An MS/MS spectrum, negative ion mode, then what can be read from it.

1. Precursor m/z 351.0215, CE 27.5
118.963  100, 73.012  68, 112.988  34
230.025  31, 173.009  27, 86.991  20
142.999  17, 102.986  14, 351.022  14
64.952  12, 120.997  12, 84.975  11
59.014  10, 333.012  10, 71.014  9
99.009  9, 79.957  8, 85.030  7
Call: Ranked ion formulas (unconfirmed): C12H15O8S2- 0.36. Small ions: 142.999 C5H3O5-, 99.009 C4H3O3-, 85.030 C4H5O2-, 71.014 C3H3O2-, 59.014 C2H3O2-.

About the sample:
Organism listed for the study: Allium macrostemon
Instrument: Q Exactive
Study: Reference metabolome of Allium macrostemon, several tissues, redundant spectra removed
